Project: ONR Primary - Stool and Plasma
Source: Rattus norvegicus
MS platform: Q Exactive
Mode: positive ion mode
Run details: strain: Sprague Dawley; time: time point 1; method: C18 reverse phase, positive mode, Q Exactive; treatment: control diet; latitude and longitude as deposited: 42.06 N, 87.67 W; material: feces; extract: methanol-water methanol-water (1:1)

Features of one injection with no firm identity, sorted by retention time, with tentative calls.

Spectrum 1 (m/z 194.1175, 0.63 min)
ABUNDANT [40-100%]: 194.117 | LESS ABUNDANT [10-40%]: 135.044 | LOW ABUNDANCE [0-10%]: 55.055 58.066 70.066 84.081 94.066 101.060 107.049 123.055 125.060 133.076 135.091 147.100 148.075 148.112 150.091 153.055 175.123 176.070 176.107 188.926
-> Likely formula C11H15NO2 ([M+H]+, ion C11H16NO2+).
Fragment ions: 55.055: C4H7+ (C7H9NO2 lost); 58.066: C3H8N+ (C8H8O2 lost); 70.066: C4H8N+ (C7H8O2 lost); 84.081: C5H10N+ (C6H6O2 lost); 94.066: C6H8N+ (C5H8O2 lost); 101.060: C5H9O2+ (C6H7N lost); 107.049: C7H7O+ (C4H9NO lost); 125.060: C7H9O2+ (C4H7N lost); 135.044: C8H7O2+ (C3H9N lost); 148.075: C9H10NO+ (C2H6O lost); 148.112: C10H14N+ (CH2O2 lost); 150.091: C9H12NO+ (C2H4O lost); 176.107: C11H14NO+ (H2O lost); 194.117: C11H16NO2+ (precursor)

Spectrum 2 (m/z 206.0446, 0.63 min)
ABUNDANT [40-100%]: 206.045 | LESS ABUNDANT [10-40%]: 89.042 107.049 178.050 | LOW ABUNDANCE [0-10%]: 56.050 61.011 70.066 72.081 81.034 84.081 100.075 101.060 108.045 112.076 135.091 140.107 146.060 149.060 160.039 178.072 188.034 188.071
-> Tentative composition C10H8NO4+. This scan alone may not settle the call.

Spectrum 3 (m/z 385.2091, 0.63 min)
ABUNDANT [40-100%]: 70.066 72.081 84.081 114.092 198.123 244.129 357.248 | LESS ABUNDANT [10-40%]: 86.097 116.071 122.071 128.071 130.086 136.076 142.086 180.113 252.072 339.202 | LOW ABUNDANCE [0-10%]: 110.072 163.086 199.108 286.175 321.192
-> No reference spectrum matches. Formula: undetermined. Fragments with one fitting formula: 142.086 C7H12NO2+, 136.076 C8H10NO+, 130.086 C6H12NO2+, 128.071 C6H10NO2+, 122.071 C6H8N3+, 116.071 C5H10NO2+, 114.092 C6H12NO+, 86.097 C5H12N+, 84.081 C5H10N+, 72.081 C4H10N+, 70.066 C4H8N+. Possible markers: 86.097 (leucine or isoleucine immonium), 84.081 (lysine or pipecolate immonium), 70.066 (proline immonium).

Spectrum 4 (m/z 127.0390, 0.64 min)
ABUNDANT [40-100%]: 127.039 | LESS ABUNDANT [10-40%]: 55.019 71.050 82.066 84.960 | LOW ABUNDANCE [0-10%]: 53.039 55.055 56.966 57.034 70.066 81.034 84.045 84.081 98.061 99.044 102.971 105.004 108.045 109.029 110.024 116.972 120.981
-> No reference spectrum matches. Formula: undetermined. Precursor loses H2O to 109.029, CO to 99.044, CH2O2 to 81.034, C2H2O3 to 53.039. Fragments with one fitting formula: 109.029 C6H5O2+, 99.044 C5H7O2+, 81.034 C5H5O+, 71.050 C4H7O+, 55.055 C4H7+.

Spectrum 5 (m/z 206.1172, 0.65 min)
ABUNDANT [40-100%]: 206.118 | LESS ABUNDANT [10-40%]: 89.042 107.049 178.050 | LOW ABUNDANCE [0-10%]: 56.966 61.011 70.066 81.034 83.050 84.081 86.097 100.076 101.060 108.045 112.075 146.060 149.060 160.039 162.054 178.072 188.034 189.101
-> Ion formula C12H16NO2+; adduct and structure open. This scan alone may not settle the call.

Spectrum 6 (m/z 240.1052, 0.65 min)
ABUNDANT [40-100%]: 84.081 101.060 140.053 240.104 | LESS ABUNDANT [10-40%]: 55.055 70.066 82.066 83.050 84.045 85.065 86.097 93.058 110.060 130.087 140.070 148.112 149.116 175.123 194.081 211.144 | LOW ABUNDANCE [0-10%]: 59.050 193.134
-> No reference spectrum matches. Ranked ion formulas (unconfirmed): C12H18NO2S+, score 0.47. Fragments with one fitting formula: 148.112 C10H14N+, 130.087 C6H12NO2+, 110.060 C6H8NO+, 101.060 C5H9O2+, 86.097 C5H12N+, 85.065 C5H9O+, 84.081 C5H10N+, 84.045 C4H6NO+, 83.050 C5H7O+, 82.066 C5H8N+, 70.066 C4H8N+. Possible markers: 84.081 (lysine or pipecolate immonium), 70.066 (proline immonium).

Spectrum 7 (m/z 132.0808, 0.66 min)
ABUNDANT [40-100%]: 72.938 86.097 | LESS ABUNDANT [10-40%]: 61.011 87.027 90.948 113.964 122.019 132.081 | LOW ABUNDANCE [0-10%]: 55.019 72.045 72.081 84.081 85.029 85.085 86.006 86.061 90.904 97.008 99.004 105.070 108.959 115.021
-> Tentative composition C9H10N+. Some main peaks are unassigned, so the spectrum may be mixed.

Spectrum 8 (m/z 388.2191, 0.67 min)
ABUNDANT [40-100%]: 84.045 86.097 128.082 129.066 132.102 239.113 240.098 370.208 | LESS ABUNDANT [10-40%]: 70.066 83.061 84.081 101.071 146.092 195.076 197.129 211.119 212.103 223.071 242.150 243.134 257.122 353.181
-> [M+H]+ of C16H29N5O6; a weak lead is Gln-Gln-Ile, CCC(C)C(NC(=O)C(CCC(N)=O)NC(=O)C(N)CCC(N)=O)C(=O)O or something close to it.
Fragment ions: 70.066: C4H8N+; 83.061: C4H7N2+; 84.045: C4H6NO+; 84.081: C5H10N+; 86.097: C5H12N+; 101.071: C4H9N2O+; 128.082: C5H10N3O+; 129.066: C5H9N2O2+; 132.102: C6H14NO2+; 146.092: C5H12N3O2+; 195.076: C9H11N2O3+ (C7H19N3O3 lost); 197.129: C10H17N2O2+ (C6H13N3O4 lost); 212.103: C9H14N3O3+ (C7H16N2O3 lost); 239.113: C10H15N4O3+ (C6H15NO3 lost); 240.098: C10H14N3O4+ (C6H16N2O2 lost); 242.150: C11H20N3O3+ (C5H10N2O3 lost); 243.134: C11H19N2O4+ (C5H11N3O2 lost); 353.181: C16H25N4O5+ (H2O + NH3 lost); 370.208: C16H28N5O5+ (H2O lost)
Structure candidates for C16H29N5O6 [M+H]+, most likely first: Gln-Gln-Leu, CC(C)CC(NC(=O)C(CCC(N)=O)NC(=O)C(N)CCC(N)=O)C(=O)O 0.28; Gln-Gln-Ile, CCC(C)C(NC(=O)C(CCC(N)=O)NC(=O)C(N)CCC(N)=O)C(=O)O 0.15; none of these 0.57

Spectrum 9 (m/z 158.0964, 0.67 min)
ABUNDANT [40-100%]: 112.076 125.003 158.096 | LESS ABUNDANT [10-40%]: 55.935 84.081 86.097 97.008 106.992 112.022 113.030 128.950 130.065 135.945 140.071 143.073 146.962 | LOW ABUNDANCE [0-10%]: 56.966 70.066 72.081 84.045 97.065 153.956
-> Tentative composition C11H12N+. The call may need more than this one scan.

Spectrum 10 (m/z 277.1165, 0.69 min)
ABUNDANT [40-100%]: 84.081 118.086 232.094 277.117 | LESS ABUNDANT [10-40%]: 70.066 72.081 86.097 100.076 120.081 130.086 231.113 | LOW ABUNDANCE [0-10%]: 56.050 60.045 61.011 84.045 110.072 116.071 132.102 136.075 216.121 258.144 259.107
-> Likely formula C12H18N2O4 ([M+Na]+, ion C12H18N2NaO4+). This scan alone may not settle the call.
Fragment ions: 56.050: C3H6N+; 60.045: C2H6NO+; 70.066: C4H8N+; 72.081: C4H10N+; 84.045: C4H6NO+ (C8H12NNaO3 lost); 84.081: C5H10N+ (C7H8NNaO4 lost); 86.097: C5H12N+ (C7H6NNaO4 lost); 100.076: C5H10NO+ (C7H8NNaO3 lost); 116.071: C5H10NO2+ (C7H8NNaO2 lost); 118.086: C5H12NO2+ (C7H6NNaO2 lost); 120.081: C8H10N+ (C4H8NNaO4 lost); 130.086: C6H12NO2+ (C6H6NNaO2 lost); 132.102: C6H14NO2+ (C6H4NNaO2 lost); 136.075: C8H10NO+ (C4H8NNaO3 lost); 232.094: C11H15NNaO3+ (CH3NO lost); 277.117: C12H18N2NaO4+ (precursor)

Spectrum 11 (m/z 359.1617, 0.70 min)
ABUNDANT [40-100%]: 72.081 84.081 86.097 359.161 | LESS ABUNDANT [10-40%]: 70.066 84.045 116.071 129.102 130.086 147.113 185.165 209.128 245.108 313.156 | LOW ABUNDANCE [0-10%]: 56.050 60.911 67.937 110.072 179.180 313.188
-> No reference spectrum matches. Ranked ion formulas (unconfirmed): C16H27N2O5S+, score 0.10. Precursor loses CH2O2 to 313.156. Fragments with one fitting formula: 147.113 C6H15N2O2+, 130.086 C6H12NO2+, 129.102 C6H13N2O+, 116.071 C5H10NO2+, 110.072 C5H8N3+, 86.097 C5H12N+, 84.081 C5H10N+, 84.045 C4H6NO+, 72.081 C4H10N+, 70.066 C4H8N+, 56.050 C3H6N+. Possible markers: 86.097 (leucine or isoleucine immonium), 84.081 (lysine or pipecolate immonium), 70.066 (proline immonium).

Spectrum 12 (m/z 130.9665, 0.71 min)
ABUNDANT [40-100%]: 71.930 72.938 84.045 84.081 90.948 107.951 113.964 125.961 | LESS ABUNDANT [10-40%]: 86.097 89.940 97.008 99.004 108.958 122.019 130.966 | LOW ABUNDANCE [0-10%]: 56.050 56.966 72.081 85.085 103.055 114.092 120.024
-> Reads as inorganic or metal-containing ion.

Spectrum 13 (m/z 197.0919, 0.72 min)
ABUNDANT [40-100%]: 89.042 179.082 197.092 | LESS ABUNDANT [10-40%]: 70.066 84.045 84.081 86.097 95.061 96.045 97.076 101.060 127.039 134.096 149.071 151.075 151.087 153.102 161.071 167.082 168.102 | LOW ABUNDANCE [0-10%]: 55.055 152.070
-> Tentative composition C9H13N2O3+.
Fragment ions: 55.055: C4H7+ (C5H6N2O3 lost); 70.066: C4H8N+ (C5H5NO3 lost); 84.045: C4H6NO+ (C5H7NO2 lost); 84.081: C5H10N+ (C4H3NO3 lost); 95.061: C5H7N2+ (C4H6O3 lost); 96.045: C5H6NO+ (C4H7NO2 lost); 97.076: C5H9N2+ (C4H4O3 lost); 101.060: C5H9O2+ (C4H4N2O lost); 127.039: C6H7O3+ (C3H6N2 lost); 149.071: C8H9N2O+ (CH4O2 lost); 151.087: C8H11N2O+ (CH2O2 lost); 152.070: C8H10NO2+ (CH3NO lost); 153.102: C8H13N2O+ (CO2 lost); 161.071: C9H9N2O+ (2 H2O lost); 167.082: C8H11N2O2+ (CH2O lost); 179.082: C9H11N2O2+ (H2O lost); 197.092: C9H13N2O3+ (precursor)

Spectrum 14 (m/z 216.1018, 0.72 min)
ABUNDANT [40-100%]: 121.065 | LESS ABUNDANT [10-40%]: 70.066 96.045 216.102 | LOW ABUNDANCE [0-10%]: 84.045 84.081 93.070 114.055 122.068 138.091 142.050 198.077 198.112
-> Tentative composition C13H14NO2+.
Fragment ions: 70.066: C4H8N+ (C9H6O2 lost); 84.081: C5H10N+ (C8H4O2 lost); 96.045: C5H6NO+ (C8H8O lost); 121.065: C8H9O+ (C5H5NO lost); 216.102: C13H14NO2+ (precursor)

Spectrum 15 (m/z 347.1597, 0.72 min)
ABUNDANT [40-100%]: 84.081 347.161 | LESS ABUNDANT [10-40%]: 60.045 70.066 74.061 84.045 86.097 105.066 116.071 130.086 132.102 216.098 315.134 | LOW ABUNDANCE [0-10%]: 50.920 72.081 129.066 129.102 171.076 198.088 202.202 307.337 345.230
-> Tentative composition C18H23N2O5+. Another ion of the same compound would help confirm this.
Fragment ions: 60.045: C2H6NO+; 70.066: C4H8N+; 72.081: C4H10N+; 74.061: C3H8NO+; 84.045: C4H6NO+; 84.081: C5H10N+; 86.097: C5H12N+; 105.066: C3H9N2O2+; 116.071: C5H10NO2+; 129.066: C5H9N2O2+; 129.102: C6H13N2O+; 130.086: C6H12NO2+; 132.102: C6H14NO2+; 198.088: C10H14O4+•; 315.134: C17H19N2O4+ (CH4O lost); 347.161: C18H23N2O5+ (precursor)

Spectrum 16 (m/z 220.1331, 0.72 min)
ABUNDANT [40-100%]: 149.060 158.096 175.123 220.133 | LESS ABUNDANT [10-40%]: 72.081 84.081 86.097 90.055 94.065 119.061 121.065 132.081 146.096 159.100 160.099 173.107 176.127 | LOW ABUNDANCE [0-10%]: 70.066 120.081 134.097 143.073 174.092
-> Tentative composition C13H18NO2+.
Fragment ions: 70.066: C4H8N+ (C9H10O2 lost); 72.081: C4H10N+ (C9H8O2 lost); 84.081: C5H10N+ (C8H8O2 lost); 86.097: C5H12N+ (C8H6O2 lost); 90.055: C3H8NO2+ (C10H10 lost); 94.065: C6H8N+ (C7H10O2 lost); 120.081: C8H10N+ (C5H8O2 lost); 121.065: C8H9O+ (C5H9NO lost); 132.081: C9H10N+ (C4H8O2 lost); 134.097: C9H12N+ (C4H6O2 lost); 146.096: C10H12N+ (C3H6O2 lost); 149.060: C9H9O2+ (C4H9N lost); 158.096: C11H12N+ (C2H6O2 lost); 174.092: C11H12NO+ (C2H6O lost); 220.133: C13H18NO2+ (precursor)

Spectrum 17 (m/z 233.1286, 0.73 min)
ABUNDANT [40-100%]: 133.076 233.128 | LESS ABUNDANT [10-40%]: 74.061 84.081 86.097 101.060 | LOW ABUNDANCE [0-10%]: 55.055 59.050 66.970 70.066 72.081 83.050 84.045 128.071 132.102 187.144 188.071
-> Tentative composition C13H17N2O2+. This scan alone may not settle the call.
Fragment ions: 55.055: C4H7+ (C9H10N2O2 lost); 70.066: C4H8N+ (C9H9NO2 lost); 72.081: C4H10N+ (C9H7NO2 lost); 74.061: C3H8NO+ (C10H9NO lost); 83.050: C5H7O+ (C8H10N2O lost); 84.081: C5H10N+ (C8H7NO2 lost); 86.097: C5H12N+ (C8H5NO2 lost); 101.060: C5H9O2+ (C8H8N2 lost); 128.071: C6H10NO2+ (C7H7N lost); 133.076: C8H9N2+ (C5H8O2 lost); 188.071: C11H10NO2+ (C2H7N lost); 233.128: C13H17N2O2+ (precursor)

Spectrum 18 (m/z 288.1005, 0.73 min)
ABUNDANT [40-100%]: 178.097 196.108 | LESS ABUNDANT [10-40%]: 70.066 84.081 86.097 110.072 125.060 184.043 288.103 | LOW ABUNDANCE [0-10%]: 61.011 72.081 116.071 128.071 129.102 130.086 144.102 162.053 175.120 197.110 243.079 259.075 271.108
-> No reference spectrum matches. Ranked ion formulas (unconfirmed): C11H18N3O4S+, score 0.63. If right, neutral C11H17N3O4S, [M+H]+. Under C11H18N3O4S+: peaks explained: 259.075 C10H15N2O4S+, 196.108 C9H14N3O2+, 184.043 C8H10NO2S+, 178.097 C9H12N3O+, 144.102 C7H14NO2+, 130.086 C6H12NO2+, 128.071 C6H10NO2+, 125.060 C7H9O2+, 116.071 C5H10NO2+, 110.072 C5H8N3+, 86.097 C5H12N+, 84.081 C5H10N+, 72.081 C4H10N+, 70.066 C4H8N+, 61.011 C2H5S+.

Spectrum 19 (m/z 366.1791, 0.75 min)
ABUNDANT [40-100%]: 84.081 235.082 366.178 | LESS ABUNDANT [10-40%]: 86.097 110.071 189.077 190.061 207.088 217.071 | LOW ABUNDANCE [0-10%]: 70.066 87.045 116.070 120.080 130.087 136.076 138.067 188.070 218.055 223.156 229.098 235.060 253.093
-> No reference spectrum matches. Formula: undetermined. Fragments with one fitting formula: 136.076 C8H10NO+, 130.087 C6H12NO2+, 120.080 C8H10N+, 116.070 C5H10NO2+, 110.071 C5H8N3+, 86.097 C5H12N+, 84.081 C5H10N+, 70.066 C4H8N+. Possible markers: 110.071 (histidine immonium), 84.081 (lysine or pipecolate immonium).

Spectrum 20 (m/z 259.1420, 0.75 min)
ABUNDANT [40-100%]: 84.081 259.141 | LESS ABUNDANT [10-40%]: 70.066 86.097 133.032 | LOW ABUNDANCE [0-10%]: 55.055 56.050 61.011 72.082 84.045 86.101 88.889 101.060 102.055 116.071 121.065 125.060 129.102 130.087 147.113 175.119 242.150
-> Tentative composition C13H20N2NaO2+. Another ion of the same compound would help confirm this.
Fragment ions: 55.055: C4H7+; 56.050: C3H6N+; 70.066: C4H8N+ (C9H12NNaO2 lost); 72.082: C4H10N+ (C9H10NNaO2 lost); 84.045: C4H6NO+ (C9H14NNaO lost); 84.081: C5H10N+ (C8H10NNaO2 lost); 86.097: C5H12N+ (C8H8NNaO2 lost); 101.060: C5H9O2+ (C8H11N2Na lost); 102.055: C4H8NO2+ (C9H12NNa lost); 116.071: C5H10NO2+ (C8H10NNa lost); 121.065: C8H9O+ (C5H11N2NaO lost); 125.060: C7H9O2+ (C6H11N2Na lost); 129.102: C6H13N2O+ (C7H7NaO lost); 130.087: C6H12NO2+ (C7H8NNa lost); 147.113: C6H15N2O2+ (C7H5Na lost); 259.141: C13H20N2NaO2+ (precursor)

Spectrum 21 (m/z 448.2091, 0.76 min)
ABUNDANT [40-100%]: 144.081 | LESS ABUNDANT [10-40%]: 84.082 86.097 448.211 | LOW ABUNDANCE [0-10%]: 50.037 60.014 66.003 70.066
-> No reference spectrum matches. Formula: undetermined. Fragments with one fitting formula: 144.081 C10H10N+, 84.082 C5H10N+, 70.066 C4H8N+. Possible markers: 84.082 (lysine or pipecolate immonium).

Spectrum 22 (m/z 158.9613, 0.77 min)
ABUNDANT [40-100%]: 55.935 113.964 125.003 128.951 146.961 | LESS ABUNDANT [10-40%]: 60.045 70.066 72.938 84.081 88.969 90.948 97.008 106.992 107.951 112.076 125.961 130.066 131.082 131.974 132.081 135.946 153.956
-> Reads as inorganic or metal-containing ion.
